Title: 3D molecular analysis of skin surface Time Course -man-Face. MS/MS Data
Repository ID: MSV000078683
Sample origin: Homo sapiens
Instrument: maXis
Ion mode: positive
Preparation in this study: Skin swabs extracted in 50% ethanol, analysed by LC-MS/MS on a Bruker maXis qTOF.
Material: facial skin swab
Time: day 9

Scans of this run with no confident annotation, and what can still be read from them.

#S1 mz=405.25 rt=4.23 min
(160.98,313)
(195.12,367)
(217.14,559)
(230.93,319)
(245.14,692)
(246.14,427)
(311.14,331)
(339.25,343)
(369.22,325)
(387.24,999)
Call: Tentative composition C21H35F2O5+. A better scan would help confirm this.

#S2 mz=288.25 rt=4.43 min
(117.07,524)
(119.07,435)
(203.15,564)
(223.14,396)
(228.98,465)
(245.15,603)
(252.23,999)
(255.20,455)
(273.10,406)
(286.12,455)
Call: Tentative composition C16H34NO3+. A better scan would help confirm this.

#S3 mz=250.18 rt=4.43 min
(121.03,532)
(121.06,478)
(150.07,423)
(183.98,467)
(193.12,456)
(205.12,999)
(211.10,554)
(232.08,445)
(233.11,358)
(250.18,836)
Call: Tentative composition C13H25NNaO2+. This ion alone may not settle the call.

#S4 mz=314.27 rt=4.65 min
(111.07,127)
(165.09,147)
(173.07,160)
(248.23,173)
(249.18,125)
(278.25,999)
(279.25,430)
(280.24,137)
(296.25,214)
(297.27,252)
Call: Tentative composition C18H36NO3+.

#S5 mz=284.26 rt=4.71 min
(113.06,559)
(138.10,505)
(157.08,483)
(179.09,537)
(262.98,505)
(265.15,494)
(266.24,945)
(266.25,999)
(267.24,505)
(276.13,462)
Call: Tentative composition C17H34NO2+. A better scan would help confirm this.

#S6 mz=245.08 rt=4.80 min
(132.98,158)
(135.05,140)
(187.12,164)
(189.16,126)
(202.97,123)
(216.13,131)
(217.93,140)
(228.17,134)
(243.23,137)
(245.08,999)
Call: Tentative composition C12H14NaO4+. This ion alone may not settle the call.

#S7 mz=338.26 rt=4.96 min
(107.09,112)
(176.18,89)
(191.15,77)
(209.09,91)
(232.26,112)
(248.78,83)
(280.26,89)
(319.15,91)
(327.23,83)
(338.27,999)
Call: Tentative composition C18H37NNaO3+. This ion alone may not settle the call.

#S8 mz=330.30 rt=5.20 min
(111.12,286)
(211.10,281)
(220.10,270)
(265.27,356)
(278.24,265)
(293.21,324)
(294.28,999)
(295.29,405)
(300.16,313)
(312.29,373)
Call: Tentative composition C19H40NO3+. A better scan would help confirm this.
